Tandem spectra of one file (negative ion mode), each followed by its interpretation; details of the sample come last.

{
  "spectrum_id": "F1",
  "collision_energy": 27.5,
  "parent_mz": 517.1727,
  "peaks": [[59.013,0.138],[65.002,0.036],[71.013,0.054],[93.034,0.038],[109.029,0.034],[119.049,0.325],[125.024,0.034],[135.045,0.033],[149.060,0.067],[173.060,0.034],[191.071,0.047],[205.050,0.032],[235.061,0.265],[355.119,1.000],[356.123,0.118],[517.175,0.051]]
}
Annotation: Likely formula C26H30O11 ([M-H]-, ion C26H29O11-). Likely class: Flavonoids. Confidence 0.83.
Peaks:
- 119.049 C8H7O-
- 149.060 C9H9O2-
- 191.071 C11H11O3-
- 235.061 C12H11O5-
- 355.119 C20H19O6- (C6H10O5 lost)
- 517.175 C26H29O11- (precursor)

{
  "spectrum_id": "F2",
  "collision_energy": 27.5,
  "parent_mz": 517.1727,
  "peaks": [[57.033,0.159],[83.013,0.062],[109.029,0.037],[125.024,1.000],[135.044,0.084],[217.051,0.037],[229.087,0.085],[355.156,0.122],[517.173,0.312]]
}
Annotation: Candidate ion formulas, none certain: C27H25N4O7-, score 0.18.

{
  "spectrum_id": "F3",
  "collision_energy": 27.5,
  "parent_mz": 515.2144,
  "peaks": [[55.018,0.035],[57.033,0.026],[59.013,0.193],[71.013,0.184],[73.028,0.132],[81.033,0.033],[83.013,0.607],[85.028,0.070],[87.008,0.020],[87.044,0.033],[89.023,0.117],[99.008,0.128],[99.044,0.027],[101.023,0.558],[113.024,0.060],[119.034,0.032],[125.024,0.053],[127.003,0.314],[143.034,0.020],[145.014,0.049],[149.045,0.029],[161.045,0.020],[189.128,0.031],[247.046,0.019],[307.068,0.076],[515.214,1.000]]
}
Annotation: Candidate ion formulas, none certain: C25H31N4O8-, score 0.14.

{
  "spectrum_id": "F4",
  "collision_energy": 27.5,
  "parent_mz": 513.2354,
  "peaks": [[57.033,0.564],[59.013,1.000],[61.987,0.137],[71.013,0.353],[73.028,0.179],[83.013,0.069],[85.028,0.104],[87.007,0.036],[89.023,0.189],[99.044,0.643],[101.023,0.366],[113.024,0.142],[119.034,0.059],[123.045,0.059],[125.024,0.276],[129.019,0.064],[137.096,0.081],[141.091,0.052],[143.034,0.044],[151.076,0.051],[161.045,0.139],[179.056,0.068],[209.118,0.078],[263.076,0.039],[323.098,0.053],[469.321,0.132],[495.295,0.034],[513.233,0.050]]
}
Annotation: Candidate ion formulas, none certain: C26H33N4O7-, score 0.12.

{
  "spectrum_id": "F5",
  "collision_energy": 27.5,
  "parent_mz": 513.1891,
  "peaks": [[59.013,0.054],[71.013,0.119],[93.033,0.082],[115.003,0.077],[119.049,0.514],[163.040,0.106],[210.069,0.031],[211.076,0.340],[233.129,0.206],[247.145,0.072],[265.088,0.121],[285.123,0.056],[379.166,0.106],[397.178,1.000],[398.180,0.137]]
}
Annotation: No confident match or formula.

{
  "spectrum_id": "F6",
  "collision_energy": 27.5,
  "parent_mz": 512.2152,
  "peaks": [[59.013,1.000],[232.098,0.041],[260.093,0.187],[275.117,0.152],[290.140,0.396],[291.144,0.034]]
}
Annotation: No annotation.

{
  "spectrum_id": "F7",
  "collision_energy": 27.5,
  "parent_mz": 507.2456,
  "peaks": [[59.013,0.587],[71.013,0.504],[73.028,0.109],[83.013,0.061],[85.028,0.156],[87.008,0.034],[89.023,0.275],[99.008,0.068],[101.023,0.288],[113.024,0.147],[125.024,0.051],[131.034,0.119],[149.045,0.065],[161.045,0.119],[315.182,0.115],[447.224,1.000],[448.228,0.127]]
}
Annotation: Candidate ion formulas, none certain: C24H35N4O8-, score 0.12. Mass differences fit C2H4O2 to 447.224.

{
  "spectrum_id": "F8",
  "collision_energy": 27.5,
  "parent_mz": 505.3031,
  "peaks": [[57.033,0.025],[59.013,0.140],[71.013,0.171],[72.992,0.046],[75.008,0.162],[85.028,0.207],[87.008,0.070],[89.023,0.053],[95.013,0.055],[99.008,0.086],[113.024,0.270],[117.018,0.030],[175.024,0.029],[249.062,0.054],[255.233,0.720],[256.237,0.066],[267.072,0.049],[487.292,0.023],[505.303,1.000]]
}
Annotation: Candidate ion formulas, none certain: C26H41N4O6-, score 0.35.

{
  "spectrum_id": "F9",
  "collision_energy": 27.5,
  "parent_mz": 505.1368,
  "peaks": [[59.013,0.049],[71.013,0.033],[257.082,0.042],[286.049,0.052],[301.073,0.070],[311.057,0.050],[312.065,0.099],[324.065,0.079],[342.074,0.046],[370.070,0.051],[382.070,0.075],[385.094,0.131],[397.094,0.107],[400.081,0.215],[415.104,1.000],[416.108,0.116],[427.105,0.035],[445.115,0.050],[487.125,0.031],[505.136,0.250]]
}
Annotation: Tentatively streptonigrin, COC1=C(N)C(=O)c2nc(-c3nc(C(=O)O)c(C)c(-c4ccc(OC)c(OC)c4O)c3N)ccc2C1=O (C25H22N4O8, [M-H]-). Confidence 0.58.
Peaks:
- 257.082 C15H13O4-
- 342.074 C16H12N3O6- (C9H9NO2 lost)
- 400.081 C21H12N4O5-•
- 415.104 C22H15N4O5- (C3H6O3 lost)
- 445.115 C23H17N4O6- (C2H4O2 lost)
- 505.136 C25H21N4O8- (precursor)
Ranked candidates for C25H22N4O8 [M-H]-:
- streptonigrin, COC1=C(N)C(=O)c2nc(-c3nc(C(=O)O)c(C)c(-c4ccc(OC)c(OC)c4O)c3N)ccc2C1=O (0.58)
- other (0.42)

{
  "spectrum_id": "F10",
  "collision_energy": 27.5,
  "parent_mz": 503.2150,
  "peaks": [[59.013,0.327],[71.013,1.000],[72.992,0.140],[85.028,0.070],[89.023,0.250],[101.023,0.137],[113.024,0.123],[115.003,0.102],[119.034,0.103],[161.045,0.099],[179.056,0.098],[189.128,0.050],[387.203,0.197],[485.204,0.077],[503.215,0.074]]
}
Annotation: Candidate ion formulas, none certain: C24H31N4O8-, score 0.24.

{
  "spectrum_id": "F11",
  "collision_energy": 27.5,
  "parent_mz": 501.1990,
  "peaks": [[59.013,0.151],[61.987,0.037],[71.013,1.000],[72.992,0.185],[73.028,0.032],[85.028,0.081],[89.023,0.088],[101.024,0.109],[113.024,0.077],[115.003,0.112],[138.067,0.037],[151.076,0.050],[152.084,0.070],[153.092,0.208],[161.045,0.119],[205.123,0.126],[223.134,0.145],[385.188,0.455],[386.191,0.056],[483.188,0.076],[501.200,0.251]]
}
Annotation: Candidate ion formulas, none certain: C24H29N4O8-, score 0.36.

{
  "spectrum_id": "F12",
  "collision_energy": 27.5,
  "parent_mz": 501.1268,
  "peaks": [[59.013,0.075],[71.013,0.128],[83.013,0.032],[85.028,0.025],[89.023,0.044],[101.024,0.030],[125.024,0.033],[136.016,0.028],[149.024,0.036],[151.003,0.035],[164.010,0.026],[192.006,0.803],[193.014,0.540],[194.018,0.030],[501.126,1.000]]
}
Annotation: Candidate ion formulas, none certain: C23H25N4O5S2-, score 0.14.

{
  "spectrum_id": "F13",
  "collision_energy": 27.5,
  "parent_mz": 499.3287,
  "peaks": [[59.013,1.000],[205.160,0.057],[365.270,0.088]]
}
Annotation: Candidate ion formulas, none certain: C28H43N4O4-, score 0.22.

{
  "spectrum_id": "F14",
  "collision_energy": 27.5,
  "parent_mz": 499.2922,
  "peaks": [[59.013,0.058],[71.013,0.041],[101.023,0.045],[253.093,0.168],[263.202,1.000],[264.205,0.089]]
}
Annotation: Likely formula C26H44O9 ([M-H]-, ion C26H43O9-). Confidence 0.79.
Peaks:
- 253.093 C9H17O8-
- 263.202 C17H27O2-

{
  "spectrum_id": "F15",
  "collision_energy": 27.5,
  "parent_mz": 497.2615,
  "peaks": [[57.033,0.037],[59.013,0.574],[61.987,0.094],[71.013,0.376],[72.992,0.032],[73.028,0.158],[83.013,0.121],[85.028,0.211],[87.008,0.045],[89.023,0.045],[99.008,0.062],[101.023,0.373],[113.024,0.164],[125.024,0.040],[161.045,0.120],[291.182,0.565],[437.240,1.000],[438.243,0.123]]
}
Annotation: Candidate ion formulas, none certain: C23H37N4O8-, score 0.14. Mass differences fit C2H4O2 to 437.240.

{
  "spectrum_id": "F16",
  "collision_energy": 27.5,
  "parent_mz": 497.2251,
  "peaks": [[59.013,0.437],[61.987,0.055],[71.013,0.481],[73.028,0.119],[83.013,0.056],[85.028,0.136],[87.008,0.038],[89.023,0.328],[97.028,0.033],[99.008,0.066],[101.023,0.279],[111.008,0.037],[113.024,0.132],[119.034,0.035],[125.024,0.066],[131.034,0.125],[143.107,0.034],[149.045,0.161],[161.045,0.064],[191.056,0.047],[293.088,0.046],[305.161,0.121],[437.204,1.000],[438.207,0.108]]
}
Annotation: Candidate ion formulas, none certain: C22H33N4O9-, score 0.13. Mass differences fit C2H4O2 to 437.204.

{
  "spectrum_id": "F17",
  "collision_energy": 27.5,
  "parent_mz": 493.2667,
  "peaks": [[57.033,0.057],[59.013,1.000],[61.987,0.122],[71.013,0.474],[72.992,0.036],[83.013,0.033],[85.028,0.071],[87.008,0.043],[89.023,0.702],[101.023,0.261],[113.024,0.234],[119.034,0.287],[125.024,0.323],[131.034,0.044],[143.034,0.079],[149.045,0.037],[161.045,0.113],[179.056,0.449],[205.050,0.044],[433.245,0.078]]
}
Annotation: Candidate ion formulas, none certain: C24H37N4O7-, score 0.13.

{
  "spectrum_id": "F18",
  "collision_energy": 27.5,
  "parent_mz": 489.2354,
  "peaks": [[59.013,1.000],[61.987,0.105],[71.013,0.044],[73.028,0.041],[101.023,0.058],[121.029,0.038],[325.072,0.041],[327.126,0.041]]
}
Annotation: Candidate ion formulas, none certain: C24H33N4O7-, score 0.11.

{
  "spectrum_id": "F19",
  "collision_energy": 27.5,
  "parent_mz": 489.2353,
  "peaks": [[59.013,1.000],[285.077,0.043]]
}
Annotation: Candidate ion formulas, none certain: C24H33N4O7-, score 0.18.

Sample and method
Study organism: Ormosia hosiei
MS platform: Q Exactive
Data set: Reference metabolome of Ormosia hosiei, several tissues, redundant spectra removed
